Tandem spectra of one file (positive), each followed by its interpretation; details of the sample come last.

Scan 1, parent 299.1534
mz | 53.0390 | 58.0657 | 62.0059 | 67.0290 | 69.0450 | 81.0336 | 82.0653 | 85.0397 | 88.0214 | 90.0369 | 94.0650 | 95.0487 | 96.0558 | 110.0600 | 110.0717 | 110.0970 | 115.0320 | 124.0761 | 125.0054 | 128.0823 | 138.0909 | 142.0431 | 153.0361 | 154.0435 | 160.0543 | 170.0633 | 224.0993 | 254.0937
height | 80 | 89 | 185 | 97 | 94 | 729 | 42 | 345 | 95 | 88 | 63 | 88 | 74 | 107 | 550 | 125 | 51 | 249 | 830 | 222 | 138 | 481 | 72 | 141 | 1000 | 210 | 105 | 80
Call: Fragments with one fitting formula: 138.0909 C8H12NO+, 128.0823 C5H10N3O+, 124.0761 C7H10NO+, 110.0970 C7H12N+, 110.0717 C5H8N3+, 110.0600 C6H8NO+, 96.0558 C4H6N3+, 95.0487 C6H7O+, 94.0650 C6H8N+, 85.0397 C3H5N2O+, 81.0336 C5H5O+, 69.0450 C3H5N2+, 67.0290 C3H3N2+, 58.0657 C3H8N+, 53.0390 C4H5+. Elutes at 459 s.

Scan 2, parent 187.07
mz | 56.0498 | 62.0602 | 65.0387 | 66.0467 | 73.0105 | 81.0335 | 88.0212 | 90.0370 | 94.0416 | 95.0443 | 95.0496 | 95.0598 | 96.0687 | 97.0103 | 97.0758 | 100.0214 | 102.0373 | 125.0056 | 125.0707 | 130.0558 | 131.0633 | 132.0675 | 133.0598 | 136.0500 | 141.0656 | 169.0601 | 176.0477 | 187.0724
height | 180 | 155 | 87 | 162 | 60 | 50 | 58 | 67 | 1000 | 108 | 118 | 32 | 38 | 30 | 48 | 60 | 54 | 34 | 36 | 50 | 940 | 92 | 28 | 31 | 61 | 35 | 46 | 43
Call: The ion at 94.0416 would be the monomer if this is a proton-bound dimer. Fragments with one fitting formula: 141.0656 C6H9N2O2+, 62.0602 C2H8NO+, 56.0498 C3H6N+. Elutes at 458 s.

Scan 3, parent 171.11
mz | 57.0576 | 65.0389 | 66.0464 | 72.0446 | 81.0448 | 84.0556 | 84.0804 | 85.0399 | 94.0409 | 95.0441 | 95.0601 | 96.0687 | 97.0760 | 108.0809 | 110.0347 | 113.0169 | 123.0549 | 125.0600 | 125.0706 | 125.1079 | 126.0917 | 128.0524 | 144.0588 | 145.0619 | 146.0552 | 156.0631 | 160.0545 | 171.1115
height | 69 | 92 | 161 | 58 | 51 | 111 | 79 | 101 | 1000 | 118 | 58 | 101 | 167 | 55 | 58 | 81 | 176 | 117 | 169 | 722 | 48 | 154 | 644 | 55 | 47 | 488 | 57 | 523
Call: Fragments with one fitting formula: 125.0706 C6H9N2O+, 97.0760 C5H9N2+, 95.0601 C5H7N2+. Elutes at 461 s.

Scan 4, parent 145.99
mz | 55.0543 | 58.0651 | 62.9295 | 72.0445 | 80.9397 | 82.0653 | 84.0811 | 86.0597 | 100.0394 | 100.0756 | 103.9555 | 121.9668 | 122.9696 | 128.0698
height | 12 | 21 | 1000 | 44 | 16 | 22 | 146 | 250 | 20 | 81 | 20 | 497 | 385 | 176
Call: Reads as inorganic or metal-containing ion. Elutes at 456 s.

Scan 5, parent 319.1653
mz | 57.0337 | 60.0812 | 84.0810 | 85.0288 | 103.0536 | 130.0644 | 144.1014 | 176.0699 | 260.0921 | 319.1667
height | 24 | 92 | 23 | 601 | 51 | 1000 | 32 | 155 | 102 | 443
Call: Fragments with one fitting formula: 85.0288 C4H5O2+, 60.0812 C3H10N+. Elutes at 462 s.

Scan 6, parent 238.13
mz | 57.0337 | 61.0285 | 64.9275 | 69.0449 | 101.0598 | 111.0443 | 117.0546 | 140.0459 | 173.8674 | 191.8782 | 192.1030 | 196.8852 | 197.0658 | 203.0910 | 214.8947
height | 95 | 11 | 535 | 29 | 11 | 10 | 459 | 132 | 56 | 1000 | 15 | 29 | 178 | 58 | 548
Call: Fragments with one fitting formula: 140.0459 C5H6N3O2+, 117.0546 C5H9O3+, 57.0337 C3H5O+. Elutes at 459 s.

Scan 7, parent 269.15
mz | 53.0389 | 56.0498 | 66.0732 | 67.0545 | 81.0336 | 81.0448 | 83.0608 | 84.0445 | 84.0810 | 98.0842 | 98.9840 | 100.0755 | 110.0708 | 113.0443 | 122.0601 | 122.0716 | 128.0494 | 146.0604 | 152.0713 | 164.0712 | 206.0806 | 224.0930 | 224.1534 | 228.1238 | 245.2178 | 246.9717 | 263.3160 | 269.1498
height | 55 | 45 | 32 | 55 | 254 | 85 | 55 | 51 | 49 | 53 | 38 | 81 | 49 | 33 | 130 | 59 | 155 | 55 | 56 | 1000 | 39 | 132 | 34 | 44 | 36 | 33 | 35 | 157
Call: Fragments with one fitting formula: 122.0716 C6H8N3+, 122.0601 C7H8NO+, 100.0755 C5H10NO+, 84.0445 C4H6NO+, 83.0608 C4H7N2+, 81.0448 C4H5N2+, 81.0336 C5H5O+, 67.0545 C5H7+, 53.0389 C4H5+. Elutes at 457 s.

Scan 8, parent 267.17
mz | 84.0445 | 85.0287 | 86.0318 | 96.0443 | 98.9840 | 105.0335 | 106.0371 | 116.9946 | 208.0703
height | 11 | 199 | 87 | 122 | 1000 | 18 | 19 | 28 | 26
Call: Fragments with one fitting formula: 96.0443 C5H6NO+, 85.0287 C4H5O2+. Elutes at 457 s.

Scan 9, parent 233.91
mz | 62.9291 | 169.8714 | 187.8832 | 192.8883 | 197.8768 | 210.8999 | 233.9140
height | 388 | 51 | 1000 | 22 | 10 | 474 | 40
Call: Reads as inorganic or metal-containing ion. Elutes at 459 s.

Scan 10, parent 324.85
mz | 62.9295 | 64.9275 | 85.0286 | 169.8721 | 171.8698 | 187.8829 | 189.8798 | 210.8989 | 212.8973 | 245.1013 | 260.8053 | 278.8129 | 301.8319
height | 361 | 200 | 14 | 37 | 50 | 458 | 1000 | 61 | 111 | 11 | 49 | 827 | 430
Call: Reads as inorganic or metal-containing ion. Elutes at 462 s.

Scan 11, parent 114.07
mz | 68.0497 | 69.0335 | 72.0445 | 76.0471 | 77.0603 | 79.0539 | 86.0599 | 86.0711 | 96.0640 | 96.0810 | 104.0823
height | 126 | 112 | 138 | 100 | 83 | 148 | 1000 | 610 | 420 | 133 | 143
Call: Unassigned. Elutes at 462 s.

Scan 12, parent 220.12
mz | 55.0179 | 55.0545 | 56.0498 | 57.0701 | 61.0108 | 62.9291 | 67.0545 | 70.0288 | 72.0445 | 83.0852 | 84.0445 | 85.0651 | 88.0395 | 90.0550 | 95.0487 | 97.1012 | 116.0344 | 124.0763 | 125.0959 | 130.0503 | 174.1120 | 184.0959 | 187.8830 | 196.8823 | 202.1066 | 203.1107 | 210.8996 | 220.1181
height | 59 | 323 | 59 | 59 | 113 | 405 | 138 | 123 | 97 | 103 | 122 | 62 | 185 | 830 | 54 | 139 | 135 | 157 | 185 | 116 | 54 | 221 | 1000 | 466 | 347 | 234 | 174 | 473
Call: Fragments with one fitting formula: 130.0503 C5H8NO3+, 125.0959 C8H13O+, 116.0344 C4H6NO3+, 97.1012 C7H13+, 88.0395 C3H6NO2+, 85.0651 C5H9O+, 84.0445 C4H6NO+, 83.0852 C6H11+, 72.0445 C3H6NO+, 70.0288 C3H4NO+, 67.0545 C5H7+, 57.0701 C4H9+, 56.0498 C3H6N+, 55.0545 C4H7+, 55.0179 C3H3O+. Elutes at 456 s.

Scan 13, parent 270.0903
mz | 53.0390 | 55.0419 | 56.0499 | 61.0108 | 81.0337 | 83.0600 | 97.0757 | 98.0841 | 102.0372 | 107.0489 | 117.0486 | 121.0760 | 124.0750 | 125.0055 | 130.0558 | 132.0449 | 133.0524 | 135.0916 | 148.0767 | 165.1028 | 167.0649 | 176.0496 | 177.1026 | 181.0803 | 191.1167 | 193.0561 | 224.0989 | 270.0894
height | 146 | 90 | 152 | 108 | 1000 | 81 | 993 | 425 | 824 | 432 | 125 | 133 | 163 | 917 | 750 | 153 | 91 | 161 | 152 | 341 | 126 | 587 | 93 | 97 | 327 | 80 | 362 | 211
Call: Fragments with one fitting formula: 165.1028 C9H13N2O+, 135.0916 C8H11N2+, 121.0760 C7H9N2+, 107.0489 C7H7O+, 97.0757 C5H9N2+, 83.0600 C4H7N2+, 81.0337 C5H5O+, 56.0499 C3H6N+, 53.0390 C4H5+. Elutes at 460 s.

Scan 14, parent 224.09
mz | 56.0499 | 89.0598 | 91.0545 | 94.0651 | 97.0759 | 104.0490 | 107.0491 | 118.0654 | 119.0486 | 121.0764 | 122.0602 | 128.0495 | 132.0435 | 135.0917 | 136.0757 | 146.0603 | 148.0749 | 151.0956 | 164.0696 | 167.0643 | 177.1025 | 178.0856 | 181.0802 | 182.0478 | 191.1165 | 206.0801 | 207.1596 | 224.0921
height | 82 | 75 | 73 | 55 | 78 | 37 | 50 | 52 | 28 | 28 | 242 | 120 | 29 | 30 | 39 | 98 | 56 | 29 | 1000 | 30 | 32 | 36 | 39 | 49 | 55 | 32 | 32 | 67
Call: Fragments with one fitting formula: 122.0602 C7H8NO+, 107.0491 C7H7O+, 94.0651 C6H8N+, 91.0545 C7H7+, 89.0598 C4H9O2+, 56.0499 C3H6N+. Elutes at 458 s.

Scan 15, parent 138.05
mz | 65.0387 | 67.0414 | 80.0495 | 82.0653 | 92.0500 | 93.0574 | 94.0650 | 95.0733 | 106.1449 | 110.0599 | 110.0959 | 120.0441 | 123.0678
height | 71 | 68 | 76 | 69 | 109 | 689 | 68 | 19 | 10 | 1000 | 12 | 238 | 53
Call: Fragments with one fitting formula: 65.0387 C5H5+. Elutes at 462 s.

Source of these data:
Source: Homo sapiens
Instrument: Q Exactive
Extract: chloroform/methanol/water (1:3:1)
Material: urine
Method: pHILIC, Q Exactive, positive mode MS/MS
Smoking: NonSmoker
Clinical group: resistant hypertension patients
Project: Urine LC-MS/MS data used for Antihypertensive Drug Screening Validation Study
